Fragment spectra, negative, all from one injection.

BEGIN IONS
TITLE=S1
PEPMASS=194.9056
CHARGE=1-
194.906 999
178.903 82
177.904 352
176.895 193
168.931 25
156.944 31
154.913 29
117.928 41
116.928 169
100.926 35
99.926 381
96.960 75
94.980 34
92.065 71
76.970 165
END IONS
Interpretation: Reads as inorganic or metal-containing ion. Eluted at 21.4 min. CE 77.

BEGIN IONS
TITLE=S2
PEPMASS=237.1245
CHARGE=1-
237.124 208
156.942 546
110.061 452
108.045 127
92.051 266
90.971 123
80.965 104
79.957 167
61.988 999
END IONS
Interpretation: Best ion formula, uncertain: C12H17N2O3-. Eluted at 21.4 min. CE 77.
Peak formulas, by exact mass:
92.051 = C6H6N-
108.045 = C6H6NO-
110.061 = C6H8NO-
237.124 = precursor

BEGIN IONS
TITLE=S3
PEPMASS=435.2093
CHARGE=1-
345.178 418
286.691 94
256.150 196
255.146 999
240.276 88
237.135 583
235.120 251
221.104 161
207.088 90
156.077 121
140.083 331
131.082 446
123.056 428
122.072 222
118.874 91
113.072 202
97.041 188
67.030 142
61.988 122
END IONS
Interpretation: Candidate ion formulas, none certain: C17H31N4O9- (score 0.84, explains 86%). If C17H31N4O9-: peaks explained: 345.178 C14H25N4O6-, 255.146 C11H19N4O3-, 235.120 C11H15N4O2-, 221.104 C10H13N4O2-, 207.088 C9H11N4O2-, 156.077 C6H10N3O2-, 140.083 C6H10N3O-, 131.082 C5H11N2O2-, 123.056 C6H7N2O-, 122.072 C6H8N3-, 113.072 C5H9N2O-, 97.041 C4H5N2O-, 67.030 C3H3N2-. Losses from the precursor: C6H12O6 to 255.146. Eluted at 21.4 min. CE 77.

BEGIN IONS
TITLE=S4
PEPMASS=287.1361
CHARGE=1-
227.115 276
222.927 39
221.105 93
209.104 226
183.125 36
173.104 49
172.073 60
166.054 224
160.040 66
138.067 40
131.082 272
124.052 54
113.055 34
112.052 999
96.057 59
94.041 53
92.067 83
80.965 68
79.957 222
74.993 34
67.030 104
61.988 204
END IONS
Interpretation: Best ion formula, uncertain: C11H19N4O5-. Eluted at 21.5 min. CE 77.
Peak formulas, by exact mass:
67.030 = C3H3N2-
94.041 = C4H4N3-
96.057 = C4H6N3-
112.052 = C4H6N3O-
124.052 = C5H6N3O-
131.082 = C5H11N2O2-
138.067 = C6H8N3O-
160.040 = C9H6NO2-
172.073 = C6H10N3O3-
173.104 = C6H13N4O2-
209.104 = C9H13N4O2-
221.105 = C10H13N4O2-
227.115 = C9H15N4O3-

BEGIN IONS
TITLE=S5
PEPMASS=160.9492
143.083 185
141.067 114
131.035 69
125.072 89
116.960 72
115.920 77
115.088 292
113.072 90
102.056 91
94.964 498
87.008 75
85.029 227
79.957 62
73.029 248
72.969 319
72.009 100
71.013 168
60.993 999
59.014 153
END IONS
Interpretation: Unknown. The spectrum may be mixed. Eluted at 21.4 min. CE 77.

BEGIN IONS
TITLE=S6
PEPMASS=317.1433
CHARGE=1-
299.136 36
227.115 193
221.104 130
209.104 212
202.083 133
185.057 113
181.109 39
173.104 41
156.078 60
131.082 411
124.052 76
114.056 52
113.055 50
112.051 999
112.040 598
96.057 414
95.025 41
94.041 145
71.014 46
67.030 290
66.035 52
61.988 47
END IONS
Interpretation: By mass alone: 131.082 C5H11N2O2-, 124.052 C5H6N3O-, 114.056 C5H8NO2-, 112.051 C4H6N3O-, 112.040 C5H6NO2-, 96.057 C4H6N3-, 94.041 C4H4N3-, 67.030 C3H3N2-, 66.035 C4H4N-. Eluted at 21.6 min. CE 77.

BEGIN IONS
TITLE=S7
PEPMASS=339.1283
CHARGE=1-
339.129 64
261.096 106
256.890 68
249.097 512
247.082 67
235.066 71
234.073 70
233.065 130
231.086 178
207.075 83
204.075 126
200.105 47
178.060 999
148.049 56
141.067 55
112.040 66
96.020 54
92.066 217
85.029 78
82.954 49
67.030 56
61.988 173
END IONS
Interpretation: Best ion formula, uncertain: C12H20N4NaO6-. Another ion of the same compound would help confirm this. Eluted at 21.5 min. CE 77.
Peak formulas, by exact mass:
67.030 = C3H3N2-
85.029 = C4H5O2-
96.020 = C3H2N3O-
112.040 = C5H6NO2-
141.067 = C6H9N2O2-
148.049 = C5H7N3NaO-
178.060 = C6H9N3NaO2-
204.075 = C8H11N3NaO2-
207.075 = C8H12N2NaO3-
231.086 = C9H12N4NaO2-
233.065 = C8H10N4NaO3-
234.073 = C7H12N3O6-
235.066 = C4H12N4NaO6-
249.097 = C9H14N4NaO3-
261.096 = C10H14N4NaO3-
339.129 = precursor

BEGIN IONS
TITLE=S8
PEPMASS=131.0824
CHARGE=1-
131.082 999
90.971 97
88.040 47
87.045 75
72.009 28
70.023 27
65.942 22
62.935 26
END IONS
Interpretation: Best ion formula, uncertain: C5H11N2O2-. Eluted at 21.4 min. CE 77.

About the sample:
Species named by the depositors: Mus musculus
MS platform: Thermo Q Exactive Orbitrap
Preparation in this study: Stool homogenized in 50% acetonitrile, extracted with cold methanol containing labelled internal standards; 10 uL injected on HILIC (ZIC-pHILIC) LC-MS, Q Exactive Orbitrap, full scan with polarity switching, 85-1275 m/z; IDEOM processing.
Sample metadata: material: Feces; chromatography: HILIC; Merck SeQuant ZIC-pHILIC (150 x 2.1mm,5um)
Study: Human to mouse microbiota transfer model demonstrates disease-modifying effects of the short-chain fatty acid biotherapy modified microbiota
Repository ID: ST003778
